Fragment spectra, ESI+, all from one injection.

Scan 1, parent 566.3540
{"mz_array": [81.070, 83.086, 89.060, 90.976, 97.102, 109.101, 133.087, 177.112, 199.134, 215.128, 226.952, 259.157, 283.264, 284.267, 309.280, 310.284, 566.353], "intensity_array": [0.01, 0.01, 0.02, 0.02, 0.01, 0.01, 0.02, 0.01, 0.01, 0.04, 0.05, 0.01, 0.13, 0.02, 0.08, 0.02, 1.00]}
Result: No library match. No confident formula. By mass alone: 109.101 C8H13+, 97.102 C7H13+, 89.060 C4H9O2+, 83.086 C6H11+, 81.070 C6H9+. It comes off at 20.1 min.

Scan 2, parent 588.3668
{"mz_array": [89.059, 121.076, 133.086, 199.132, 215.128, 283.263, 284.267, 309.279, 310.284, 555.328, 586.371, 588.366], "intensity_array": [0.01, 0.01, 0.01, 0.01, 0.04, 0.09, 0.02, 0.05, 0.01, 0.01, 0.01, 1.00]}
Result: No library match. No confident formula. By mass alone: 133.086 C6H13O3+, 121.076 C7H9N2+, 89.059 C4H9O2+. It comes off at 20.1 min.

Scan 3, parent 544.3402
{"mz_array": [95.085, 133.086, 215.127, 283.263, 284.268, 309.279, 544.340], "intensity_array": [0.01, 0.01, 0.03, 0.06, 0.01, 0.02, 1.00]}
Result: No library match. No confident formula. By mass alone: 133.086 C6H13O3+, 95.085 C7H11+. Possible markers: 133.086 (polyethylene glycol unit). It comes off at 20.1 min.

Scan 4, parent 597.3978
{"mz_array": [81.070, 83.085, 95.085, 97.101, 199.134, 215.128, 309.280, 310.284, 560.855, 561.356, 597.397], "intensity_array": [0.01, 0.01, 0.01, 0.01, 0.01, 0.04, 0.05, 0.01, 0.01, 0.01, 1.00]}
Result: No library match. No confident formula. By mass alone: 97.101 C7H13+, 95.085 C7H11+, 83.085 C6H11+, 81.070 C6H9+. It comes off at 20.2 min.

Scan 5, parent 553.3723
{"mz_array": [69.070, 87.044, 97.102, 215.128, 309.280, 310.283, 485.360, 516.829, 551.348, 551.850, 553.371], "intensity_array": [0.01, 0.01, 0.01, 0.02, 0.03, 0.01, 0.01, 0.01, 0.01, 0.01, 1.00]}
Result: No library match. No confident formula. By mass alone: 87.044 C4H7O2+, 69.070 C5H9+. It comes off at 20.2 min.

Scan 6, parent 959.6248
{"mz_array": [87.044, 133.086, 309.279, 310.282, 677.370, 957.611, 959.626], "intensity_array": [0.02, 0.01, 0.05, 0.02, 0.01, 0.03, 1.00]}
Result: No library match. No confident formula. By mass alone: 133.086 C6H13O3+, 87.044 C4H7O2+. It comes off at 20.2 min.

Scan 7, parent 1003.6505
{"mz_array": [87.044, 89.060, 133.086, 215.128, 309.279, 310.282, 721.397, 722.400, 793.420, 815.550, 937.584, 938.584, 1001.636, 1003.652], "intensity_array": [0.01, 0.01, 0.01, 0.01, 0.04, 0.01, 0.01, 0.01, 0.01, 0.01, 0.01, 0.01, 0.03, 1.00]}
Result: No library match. No confident formula. By mass alone: 133.086 C6H13O3+, 89.060 C4H9O2+, 87.044 C4H7O2+. It comes off at 20.2 min.

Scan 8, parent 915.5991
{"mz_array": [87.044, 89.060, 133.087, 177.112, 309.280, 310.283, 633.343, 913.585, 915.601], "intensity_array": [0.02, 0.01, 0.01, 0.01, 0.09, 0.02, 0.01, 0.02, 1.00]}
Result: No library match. No confident formula. By mass alone: 89.060 C4H9O2+, 87.044 C4H7O2+. It comes off at 20.3 min.

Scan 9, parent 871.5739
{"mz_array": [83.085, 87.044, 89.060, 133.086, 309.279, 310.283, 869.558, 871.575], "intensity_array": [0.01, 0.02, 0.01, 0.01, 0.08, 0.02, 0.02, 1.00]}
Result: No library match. No confident formula. By mass alone: 133.086 C6H13O3+, 89.060 C4H9O2+, 87.044 C4H7O2+, 83.085 C6H11+. It comes off at 20.3 min.

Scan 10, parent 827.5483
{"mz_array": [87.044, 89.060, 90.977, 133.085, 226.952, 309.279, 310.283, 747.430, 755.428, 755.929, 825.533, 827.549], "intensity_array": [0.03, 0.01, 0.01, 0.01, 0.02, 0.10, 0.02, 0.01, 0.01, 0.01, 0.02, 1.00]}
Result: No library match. No confident formula. By mass alone: 89.060 C4H9O2+, 87.044 C4H7O2+. It comes off at 20.3 min.

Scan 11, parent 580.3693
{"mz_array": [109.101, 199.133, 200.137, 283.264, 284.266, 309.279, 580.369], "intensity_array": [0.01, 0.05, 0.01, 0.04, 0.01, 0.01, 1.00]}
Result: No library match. Formula candidates: C28H54NO11+ (score 0.56, explains 76%). If C28H54NO11+: main product ions: 309.279 C20H37O2+, 283.264 C18H35O2+, 199.133 C11H19O3+, 109.101 C8H13+. It comes off at 20.7 min.

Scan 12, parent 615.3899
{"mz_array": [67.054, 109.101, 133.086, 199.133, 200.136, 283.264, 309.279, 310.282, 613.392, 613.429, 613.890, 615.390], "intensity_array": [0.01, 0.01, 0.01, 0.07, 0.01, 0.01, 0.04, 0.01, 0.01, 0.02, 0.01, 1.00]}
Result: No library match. Formula candidates: C36H55O8+ (score 0.66, explains 62%). Top candidate: [M+H]+ of C36H54O8. If C36H55O8+: fragments: 309.279 C20H37O2+, 283.264 C18H35O2+, 199.133 C11H19O3+, 109.101 C8H13+, 67.054 C5H7+. It comes off at 20.8 min.

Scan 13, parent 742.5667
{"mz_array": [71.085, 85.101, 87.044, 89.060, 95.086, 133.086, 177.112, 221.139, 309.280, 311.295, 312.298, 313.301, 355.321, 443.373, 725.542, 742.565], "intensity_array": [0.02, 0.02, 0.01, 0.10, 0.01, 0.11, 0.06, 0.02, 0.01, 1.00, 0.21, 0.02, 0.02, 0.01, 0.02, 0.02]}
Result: [M+NH4]+ of C38H76O12; a weak lead is CCCCCCCCCCCCCCCCCC(=O)OCCOCCOCCOCCOCCOCCOCCOCCOCCOCCO or something close to it. Class: Fatty Acyls. Confidence 0.69. It comes off at 21.1 min.
Candidates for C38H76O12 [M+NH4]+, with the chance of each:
CCCCCCCCCCCCCCCCCC(=O)OCCOCCOCCOCCOCCOCCOCCOCCOCCOCCO (69%)
not listed (31%)
Peaks:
m/z 742.565 C38H80NO12+ precursor
m/z 311.295 C20H39O2+
m/z 177.112 C8H17O4+
m/z 133.086 C6H13O3+
m/z 89.060 C4H9O2+

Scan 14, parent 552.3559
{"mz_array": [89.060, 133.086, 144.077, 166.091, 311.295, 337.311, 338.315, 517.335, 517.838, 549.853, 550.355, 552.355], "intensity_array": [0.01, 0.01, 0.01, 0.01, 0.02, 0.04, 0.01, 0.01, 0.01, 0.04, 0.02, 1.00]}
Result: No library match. No confident formula. By mass alone: 144.077 C5H10N3O2+, 133.086 C6H13O3+. Possible markers: 133.086 (polyethylene glycol unit). It comes off at 21.4 min.

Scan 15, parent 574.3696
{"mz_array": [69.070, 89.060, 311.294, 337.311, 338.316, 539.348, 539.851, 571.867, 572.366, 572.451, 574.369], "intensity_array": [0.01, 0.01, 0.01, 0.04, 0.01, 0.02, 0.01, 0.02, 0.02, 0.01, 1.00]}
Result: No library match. No confident formula. By mass alone: 89.060 C4H9O2+, 69.070 C5H9+. Possible markers: 89.060 (polyethylene glycol unit). It comes off at 21.5 min.

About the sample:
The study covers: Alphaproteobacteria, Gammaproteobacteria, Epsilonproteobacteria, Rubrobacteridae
Instrument: maXis
Sample: method: C18 reversed phase, positive ESI, maXis QToF; extract: acetone extract of biomass; material: bacterial cells
Title: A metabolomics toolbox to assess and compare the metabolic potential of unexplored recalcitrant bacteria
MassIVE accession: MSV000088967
